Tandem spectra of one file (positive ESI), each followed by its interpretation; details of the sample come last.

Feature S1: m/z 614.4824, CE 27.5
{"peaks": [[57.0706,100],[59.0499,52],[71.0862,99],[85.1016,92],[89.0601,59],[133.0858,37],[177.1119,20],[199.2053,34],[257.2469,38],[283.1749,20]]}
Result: Tentatively CCCCCCCCCCOCC(C)OCC(C)OCC(C)OCCOCCOCCOCCOCCOCCO or a related isomer (C31H64O10, [M+NH4]+). Likely class: Organooxygen compounds.
Peak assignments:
  283.1749 C12H27O7+
  257.2469 C16H33O2+
  199.2053 C13H27O+
  177.1119 C8H17O4+
  133.0858 C6H13O3+
  89.0601 C4H9O2+
  85.1016 C6H13+
  71.0862 C5H11+
  59.0499 C3H7O+
  57.0706 C4H9+
Possible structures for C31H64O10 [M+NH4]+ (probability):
  CCCCCCCCCCOCC(C)OCC(C)OCC(C)OCCOCCOCCOCCOCCOCCO 0.59
  CCCCCCCCCCCCCOCCOCCOCCOCCOCCOCCOCCOCCOCCO 0.06
  other 0.35

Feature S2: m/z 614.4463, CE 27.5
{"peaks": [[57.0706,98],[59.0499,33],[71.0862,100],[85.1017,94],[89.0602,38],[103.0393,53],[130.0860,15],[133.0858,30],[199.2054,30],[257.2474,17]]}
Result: Tentatively CCCCCCCCCCCCOCCOCCOCCOCCOCCOCCOCCOCCOCC(=O)O or a related isomer (C30H60O11, [M+NH4]+).
Peak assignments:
  257.2474 C16H33O2+
  199.2054 C13H27O+
  133.0858 C6H13O3+
  103.0393 C4H7O3+
  89.0602 C4H9O2+
  85.1017 C6H13+
  71.0862 C5H11+
  59.0499 C3H7O+
  57.0706 C4H9+
Possible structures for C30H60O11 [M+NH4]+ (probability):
  CCCCCCCCCCCCOCCOCCOCCOCCOCCOCCOCCOCCOCC(=O)O 0.69
  other 0.31

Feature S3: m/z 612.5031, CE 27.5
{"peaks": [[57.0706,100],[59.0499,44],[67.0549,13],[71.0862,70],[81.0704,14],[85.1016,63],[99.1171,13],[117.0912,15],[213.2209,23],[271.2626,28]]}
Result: Ion C32H70NO9+, likely [M+NH4]+ of C32H66O9; structure open.
Peak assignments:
  271.2626 C17H35O2+
  213.2209 C14H29O+
  117.0912 C6H13O2+
  99.1171 C7H15+
  85.1016 C6H13+
  81.0704 C6H9+
  71.0862 C5H11+
  67.0549 C5H7+
  59.0499 C3H7O+
  57.0706 C4H9+
Possible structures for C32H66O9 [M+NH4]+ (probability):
  CCCCCCCCCCCOCC(C)OCC(C)OCC(C)OCC(C)OCC(C)OCCOCCOCCO (in silico) 0.09
  CCCCCCCCCCCCOCC(C)OCC(C)OCC(C)OCC(C)OCCOCCOCCOCCO 0.03
  other 0.88

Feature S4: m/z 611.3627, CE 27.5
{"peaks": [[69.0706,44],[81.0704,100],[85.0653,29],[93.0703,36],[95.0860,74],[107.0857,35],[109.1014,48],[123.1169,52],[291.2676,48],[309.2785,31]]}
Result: Tentative composition C29H55O13+.
Peak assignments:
  309.2785 C20H37O2+
  291.2676 C20H35O+
  123.1169 C9H15+
  109.1014 C8H13+
  107.0857 C8H11+
  95.0860 C7H11+
  93.0703 C7H9+
  85.0653 C5H9O+
  81.0704 C6H9+
  69.0706 C5H9+

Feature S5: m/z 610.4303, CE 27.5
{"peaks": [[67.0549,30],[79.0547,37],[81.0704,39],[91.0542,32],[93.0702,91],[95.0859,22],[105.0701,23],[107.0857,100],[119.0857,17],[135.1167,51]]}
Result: Ion C34H60NO8+, likely [M+NH4]+ of C34H56O8; structure open.
Peak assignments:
  135.1167 C10H15+
  119.0857 C9H11+
  107.0857 C8H11+
  105.0701 C8H9+
  95.0859 C7H11+
  93.0702 C7H9+
  91.0542 C7H7+
  81.0704 C6H9+
  79.0547 C6H7+
  67.0549 C5H7+

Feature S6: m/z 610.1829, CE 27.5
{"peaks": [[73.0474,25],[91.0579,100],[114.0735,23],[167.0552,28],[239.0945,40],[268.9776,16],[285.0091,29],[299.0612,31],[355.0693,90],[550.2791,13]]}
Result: Reads as siloxane background ion.

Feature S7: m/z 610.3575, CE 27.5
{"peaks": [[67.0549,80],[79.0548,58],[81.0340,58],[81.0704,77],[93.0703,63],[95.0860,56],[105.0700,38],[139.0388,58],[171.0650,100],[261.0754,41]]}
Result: Tentative composition C32H52NO10+.
Peak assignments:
  261.0754 C14H13O5+
  171.0650 C8H11O4+
  139.0388 C7H7O3+
  105.0700 C8H9+
  95.0860 C7H11+
  93.0703 C7H9+
  81.0704 C6H9+
  81.0340 C5H5O+
  79.0548 C6H7+
  67.0549 C5H7+

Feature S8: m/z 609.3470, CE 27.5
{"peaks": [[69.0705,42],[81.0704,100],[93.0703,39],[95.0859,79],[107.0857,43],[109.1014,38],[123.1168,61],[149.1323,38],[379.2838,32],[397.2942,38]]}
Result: Tentative formulas, best first: C29H53O13+ 0.74. The first would be C29H52O13 as [M+H]+. If C29H53O13+: main product ions: 397.2942 C23H41O5+, 379.2838 C23H39O4+, 149.1323 C11H17+, 123.1168 C9H15+, 109.1014 C8H13+, 107.0857 C8H11+, 95.0859 C7H11+, 93.0703 C7H9+, 81.0704 C6H9+, 69.0705 C5H9+.

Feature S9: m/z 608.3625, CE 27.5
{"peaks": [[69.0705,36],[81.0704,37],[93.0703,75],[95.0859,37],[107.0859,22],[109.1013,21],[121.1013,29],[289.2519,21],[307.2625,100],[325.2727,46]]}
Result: Tentative composition C29H54NO12+.
Peak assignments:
  307.2625 C20H35O2+
  289.2519 C20H33O+
  121.1013 C9H13+
  109.1013 C8H13+
  107.0859 C8H11+
  95.0859 C7H11+
  93.0703 C7H9+
  81.0704 C6H9+
  69.0705 C5H9+

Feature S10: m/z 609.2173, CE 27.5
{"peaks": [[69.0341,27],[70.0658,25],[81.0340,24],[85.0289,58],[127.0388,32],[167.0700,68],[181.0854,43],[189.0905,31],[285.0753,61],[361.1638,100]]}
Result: Small ions: 127.0388 C6H7O3+, 85.0289 C4H5O2+, 81.0340 C5H5O+, 70.0658 C4H8N+, 69.0341 C4H5O+. Commonly read as 70.0658 (proline immonium), though other structures fit.

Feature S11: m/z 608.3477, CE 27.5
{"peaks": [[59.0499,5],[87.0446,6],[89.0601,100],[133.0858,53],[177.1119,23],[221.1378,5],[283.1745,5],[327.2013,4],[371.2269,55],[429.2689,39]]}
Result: Ion C25H54NO15+, likely [M+NH4]+ of C25H50O15; structure open.
Peak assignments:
  429.2689 C19H41O10+
  371.2269 C16H35O9+
  327.2013 C14H31O8+
  283.1745 C12H27O7+
  221.1378 C10H21O5+
  177.1119 C8H17O4+
  133.0858 C6H13O3+
  89.0601 C4H9O2+
  87.0446 C4H7O2+
  59.0499 C3H7O+
Possible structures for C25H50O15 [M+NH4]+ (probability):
  OCCOCCOCCOCCOCCOCCOCCOCCOCCOCCOC1OCC(O)C(O)C1O (in silico) 0.13
  OCCOCCOCCOCCOCCOCCOCCOCCOCCOCCOC1OC(CO)C(O)C1O (in silico) 0.06
  O=C(O)OCCOCCOCCOCCOCCOCCOCCOCCOCCOCCOCCOCCO 0.04
  other 0.77

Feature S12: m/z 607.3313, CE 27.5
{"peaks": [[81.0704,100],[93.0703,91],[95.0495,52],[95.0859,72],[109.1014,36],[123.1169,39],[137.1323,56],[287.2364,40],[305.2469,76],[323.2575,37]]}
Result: Tentative composition C29H51O13+.
Peak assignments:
  323.2575 C20H35O3+
  305.2469 C20H33O2+
  287.2364 C20H31O+
  137.1323 C10H17+
  123.1169 C9H15+
  109.1014 C8H13+
  95.0859 C7H11+
  95.0495 C6H7O+
  93.0703 C7H9+
  81.0704 C6H9+

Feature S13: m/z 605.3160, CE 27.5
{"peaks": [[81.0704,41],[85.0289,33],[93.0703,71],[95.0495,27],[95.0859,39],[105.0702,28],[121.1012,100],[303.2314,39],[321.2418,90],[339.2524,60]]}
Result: Small ions: 121.1012 C9H13+, 105.0702 C8H9+, 95.0859 C7H11+, 95.0495 C6H7O+, 93.0703 C7H9+, 85.0289 C4H5O2+, 81.0704 C6H9+.

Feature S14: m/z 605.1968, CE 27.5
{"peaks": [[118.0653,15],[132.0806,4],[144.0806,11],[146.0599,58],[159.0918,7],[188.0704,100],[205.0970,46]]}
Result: Small ions: 159.0918 C10H11N2+, 144.0806 C10H10N+, 118.0653 C8H8N+. Tentative formulas, best first: C28H33N2O13+ 0.21.

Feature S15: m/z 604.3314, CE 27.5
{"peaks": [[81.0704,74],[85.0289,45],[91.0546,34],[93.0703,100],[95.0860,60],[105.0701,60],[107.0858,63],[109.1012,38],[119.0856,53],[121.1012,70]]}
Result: Tentative composition C29H50NO12+.
Peak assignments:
  121.1012 C9H13+
  119.0856 C9H11+
  109.1012 C8H13+
  107.0858 C8H11+
  105.0701 C8H9+
  95.0860 C7H11+
  93.0703 C7H9+
  91.0546 C7H7+
  85.0289 C4H5O2+
  81.0704 C6H9+

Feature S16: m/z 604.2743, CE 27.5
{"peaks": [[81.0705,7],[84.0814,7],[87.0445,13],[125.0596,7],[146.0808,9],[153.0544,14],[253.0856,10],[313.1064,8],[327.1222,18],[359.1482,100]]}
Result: Tentatively COc1cc(C(O)C(CO)Oc2c(OC)cc(C3Oc4c(OC)cc(CCCO)cc4C3CO)cc2OC)ccc1O or a related isomer (C31H38O11, [M+NH4]+).
Peak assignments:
  359.1482 C20H23O6+
  327.1222 C19H19O5+
  313.1064 C18H17O5+
  253.0856 C16H13O3+
  153.0544 C8H9O3+
  125.0596 C7H9O2+
  87.0445 C4H7O2+
  81.0705 C6H9+
Possible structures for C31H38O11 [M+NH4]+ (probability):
  COc1cc(C(O)C(CO)Oc2c(OC)cc(C3Oc4c(OC)cc(CCCO)cc4C3CO)cc2OC)ccc1O 0.15
  COc1ccc(C(O)C(CO)Oc2c(OC)cc(C3Oc4c(OC)cc(CCCO)cc4C3CO)cc2OC)cc1O 0.04
  other 0.81

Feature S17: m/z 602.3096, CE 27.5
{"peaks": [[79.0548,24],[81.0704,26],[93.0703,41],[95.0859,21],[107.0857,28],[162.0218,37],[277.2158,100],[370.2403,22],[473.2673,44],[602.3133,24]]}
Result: Ion C28H48N3O9S+, likely [M+H]+ of C28H47N3O9S; structure open. Likely class: Carboxylic acids and derivatives.
Peak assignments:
  602.3133 precursor
  473.2673 C23H41N2O6S+
  370.2403 C20H36NO3S+
  277.2158 C18H29O2+
  162.0218 C5H8NO3S+
  107.0857 C8H11+
  95.0859 C7H11+
  93.0703 C7H9+
  81.0704 C6H9+
  79.0548 C6H7+

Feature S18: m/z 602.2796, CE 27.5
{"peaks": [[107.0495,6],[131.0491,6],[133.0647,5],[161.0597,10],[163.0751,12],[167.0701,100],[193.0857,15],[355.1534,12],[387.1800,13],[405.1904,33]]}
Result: Tentatively COc1cc(CC(CO)C(COC2OC(CO)C(O)C(O)C2O)Cc2cc(OC)c(O)c(OC)c2)cc(OC)c1O or a related isomer (C28H40O13, [M+NH4]+). Likely class: Lignan glycosides.
Peak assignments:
  405.1904 C22H29O7+
  193.0857 C11H13O3+
  167.0701 C9H11O3+
  163.0751 C10H11O2+
  161.0597 C10H9O2+
  133.0647 C9H9O+
  131.0491 C9H7O+
  107.0495 C7H7O+
Possible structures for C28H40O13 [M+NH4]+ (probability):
  COc1cc(CC(CO)C(COC2OC(CO)C(O)C(O)C2O)Cc2cc(OC)c(O)c(OC)c2)cc(OC)c1O 0.23
  COCC(Cc1cc(OC)c(O)c(OC)c1)C(COC1OC(CO)C(O)C(O)C1O)Cc1cc(O)c(O)c(OC)c1 0.04
  COc1cc(CC(CO)C(CO)Cc2cc(OC)c(OC3OC(CO)C(O)C(O)C3O)c(OC)c2)cc(OC)c1O 0.03
  other 0.70

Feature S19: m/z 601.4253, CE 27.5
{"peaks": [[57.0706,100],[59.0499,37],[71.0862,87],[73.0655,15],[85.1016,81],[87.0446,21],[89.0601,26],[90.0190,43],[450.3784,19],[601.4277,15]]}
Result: Small ions: 89.0601 C4H9O2+, 87.0446 C4H7O2+, 85.1016 C6H13+, 73.0655 C4H9O+, 71.0862 C5H11+. Commonly read as 89.0601 (polyethylene glycol unit), though other structures fit.

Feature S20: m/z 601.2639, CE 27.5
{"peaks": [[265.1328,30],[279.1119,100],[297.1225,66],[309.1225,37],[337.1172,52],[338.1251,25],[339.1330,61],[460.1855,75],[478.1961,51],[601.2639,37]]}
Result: No annotation.

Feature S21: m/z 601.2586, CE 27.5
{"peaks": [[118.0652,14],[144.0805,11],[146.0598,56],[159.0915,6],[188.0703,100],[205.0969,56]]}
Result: Small ions: 159.0915 C10H11N2+, 144.0805 C10H10N+, 118.0652 C8H8N+.

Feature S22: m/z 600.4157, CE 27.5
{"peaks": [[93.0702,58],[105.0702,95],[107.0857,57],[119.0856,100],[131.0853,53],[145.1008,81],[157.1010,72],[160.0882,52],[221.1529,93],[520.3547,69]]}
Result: Small ions: 157.1010 C12H13+, 145.1008 C11H13+, 131.0853 C10H11+, 119.0856 C9H11+, 107.0857 C8H11+, 105.0702 C8H9+, 93.0702 C7H9+.

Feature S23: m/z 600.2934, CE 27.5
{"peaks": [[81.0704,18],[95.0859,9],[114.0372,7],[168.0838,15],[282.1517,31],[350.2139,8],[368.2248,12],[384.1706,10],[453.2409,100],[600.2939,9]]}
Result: Small ions: 95.0859 C7H11+, 81.0704 C6H9+. Tentative formulas, best first: C28H46N3O9S+ 0.17.

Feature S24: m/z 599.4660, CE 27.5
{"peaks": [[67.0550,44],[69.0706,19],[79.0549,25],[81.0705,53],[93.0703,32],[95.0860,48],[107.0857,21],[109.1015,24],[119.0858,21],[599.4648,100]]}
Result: Tentative composition C38H63O5+.
Peak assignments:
  599.4648 precursor
  119.0858 C9H11+
  109.1015 C8H13+
  107.0857 C8H11+
  95.0860 C7H11+
  93.0703 C7H9+
  81.0705 C6H9+
  79.0549 C6H7+
  69.0706 C5H9+
  67.0550 C5H7+

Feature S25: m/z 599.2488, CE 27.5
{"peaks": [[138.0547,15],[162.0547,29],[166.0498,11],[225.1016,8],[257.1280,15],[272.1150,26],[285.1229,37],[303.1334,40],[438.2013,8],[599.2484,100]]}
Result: Ion C33H35N4O7+, likely [M+H]+ of C33H34N4O7; structure open. Likely class: Tetrapyrroles and derivatives.
Peak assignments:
  599.2484 precursor
  438.2013 C24H28N3O5+
  303.1334 C16H19N2O4+
  285.1229 C16H17N2O3+
  272.1150 C15H16N2O3+•
  257.1280 C15H17N2O2+
  225.1016 C14H13N2O+
  166.0498 C8H8NO3+
  162.0547 C9H8NO2+
  138.0547 C7H8NO2+
Possible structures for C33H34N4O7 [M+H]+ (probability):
  C=CC1=C(C)C(=Cc2[nH]c(C=C3N=C(C=C4NC(=O)C(C)=C4C4CO4)C(C)=C3CCC(=O)O)c(CCC(=O)O)c2C)NC1=O (in silico) 0.06
  C=CC1=C(C)C(=Cc2[nH]c(C(=O)c3[nH]c(C=C4NC(=O)C(C)=C4CCC(=O)O)c(CCC(=O)O)c3C)c(C)c2C=C)NC1=O 0.03
  C=CC1=C(C)C(=Cc2[nH]c(C(=O)c3[nH]c(C=C4NC(=O)C(C)=C4C=C)c(C)c3CCC(=O)O)c(CCC(=O)O)c2C)NC1=O 0.03
  other 0.88

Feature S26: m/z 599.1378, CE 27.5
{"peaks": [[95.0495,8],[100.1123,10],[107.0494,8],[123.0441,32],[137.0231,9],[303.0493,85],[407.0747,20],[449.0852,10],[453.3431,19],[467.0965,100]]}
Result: Losses from the precursor: C5H8O4 to 467.0965. Small ions: 123.0441 C7H7O2+, 107.0494 C7H7O+, 100.1123 C6H14N+, 95.0495 C6H7O+.

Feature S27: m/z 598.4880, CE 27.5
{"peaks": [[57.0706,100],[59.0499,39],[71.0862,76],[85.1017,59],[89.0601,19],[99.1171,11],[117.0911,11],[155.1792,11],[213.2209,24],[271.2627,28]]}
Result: Tentatively CCCCCCCCCCCCCCCOCCOCCOCCOCCOCCOCCOCCOCCO or a related isomer (C31H64O9, [M+NH4]+). Likely class: Organooxygen compounds.
Peak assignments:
  271.2627 C17H35O2+
  213.2209 C14H29O+
  155.1792 C11H23+
  117.0911 C6H13O2+
  99.1171 C7H15+
  85.1017 C6H13+
  71.0862 C5H11+
  59.0499 C3H7O+
  57.0706 C4H9+
Possible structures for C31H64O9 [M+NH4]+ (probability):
  CCCCCCCCCCCCOCC(C)OCC(C)OCC(C)OCCOCCOCCOCCOCCO 0.20
  CCCCCCCCCCCCCCCOCCOCCOCCOCCOCCOCCOCCOCCO 0.12
  CCCCCCCCCCCCCOCC(C)OCC(C)OCCOCCOCCOCCOCCOCCO 0.06
  other 0.62

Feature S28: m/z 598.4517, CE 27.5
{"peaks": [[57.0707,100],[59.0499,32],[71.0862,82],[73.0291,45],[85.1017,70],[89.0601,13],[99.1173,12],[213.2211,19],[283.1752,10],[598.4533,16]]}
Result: Ion C30H64NO10+, likely [M+NH4]+ of C30H60O10; structure open.
Peak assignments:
  598.4533 precursor
  283.1752 C12H27O7+
  213.2211 C14H29O+
  99.1173 C7H15+
  89.0601 C4H9O2+
  85.1017 C6H13+
  73.0291 C3H5O2+
  71.0862 C5H11+
  59.0499 C3H7O+
  57.0707 C4H9+

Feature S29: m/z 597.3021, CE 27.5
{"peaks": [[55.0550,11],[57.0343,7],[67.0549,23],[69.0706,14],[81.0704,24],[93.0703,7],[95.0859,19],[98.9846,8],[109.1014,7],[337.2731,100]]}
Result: A weak lead: LPI 18:2, C27H49O12P, [M+H]+.
Peak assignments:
  337.2731 C21H37O3+
  109.1014 C8H13+
  98.9846 H4O4P+
  95.0859 C7H11+
  93.0703 C7H9+
  81.0704 C6H9+
  69.0706 C5H9+
  67.0549 C5H7+
  57.0343 C3H5O+
  55.0550 C4H7+

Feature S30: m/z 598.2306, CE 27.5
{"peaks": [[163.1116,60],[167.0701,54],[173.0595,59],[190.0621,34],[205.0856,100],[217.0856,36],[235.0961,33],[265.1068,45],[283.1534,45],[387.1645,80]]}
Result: Small ions: 163.1116 C11H15O+. Tentative formulas, best first: C28H40NO11S+ 0.12.

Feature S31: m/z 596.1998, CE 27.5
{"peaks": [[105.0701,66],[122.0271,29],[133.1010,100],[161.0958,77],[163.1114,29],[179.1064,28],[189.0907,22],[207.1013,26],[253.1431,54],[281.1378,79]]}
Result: Small ions: 133.1010 C10H13+, 105.0701 C8H9+. Tentative formulas, best first: C24H38NO14S+ 0.10.

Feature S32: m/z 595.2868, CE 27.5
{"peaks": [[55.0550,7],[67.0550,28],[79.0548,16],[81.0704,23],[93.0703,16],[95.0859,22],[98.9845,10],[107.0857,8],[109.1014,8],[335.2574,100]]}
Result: A weak lead: LPI 18:3, C27H47O12P, [M+H]+.
Peak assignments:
  335.2574 C21H35O3+
  109.1014 C8H13+
  107.0857 C8H11+
  98.9845 H4O4P+
  95.0859 C7H11+
  93.0703 C7H9+
  81.0704 C6H9+
  79.0548 C6H7+
  67.0550 C5H7+
  55.0550 C4H7+

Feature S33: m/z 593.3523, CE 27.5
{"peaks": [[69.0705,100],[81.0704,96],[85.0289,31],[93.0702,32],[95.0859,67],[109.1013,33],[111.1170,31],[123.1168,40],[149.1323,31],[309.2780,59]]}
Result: Ion C29H53O12+, likely [M+H]+ of C29H52O12; structure open.
Peak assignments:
  309.2780 C20H37O2+
  149.1323 C11H17+
  123.1168 C9H15+
  111.1170 C8H15+
  109.1013 C8H13+
  95.0859 C7H11+
  93.0702 C7H9+
  85.0289 C4H5O2+
  81.0704 C6H9+
  69.0705 C5H9+

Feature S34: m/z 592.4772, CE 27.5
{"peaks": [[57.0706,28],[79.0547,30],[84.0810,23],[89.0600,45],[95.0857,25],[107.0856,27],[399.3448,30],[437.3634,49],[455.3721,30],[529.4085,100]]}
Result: Small ions: 107.0856 C8H11+, 95.0857 C7H11+, 89.0600 C4H9O2+, 84.0810 C5H10N+, 79.0547 C6H7+. Commonly read as 89.0600 (polyethylene glycol unit), 84.0810 (lysine or pipecolate immonium), though other structures fit. Tentative formulas, best first: C32H66NO8+ 0.50.

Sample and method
Organism listed for the study: Pithecellobium dulce
MS platform: Q Exactive
Study: Reference metabolome of Pithecellobium dulce, several tissues, redundant spectra removed
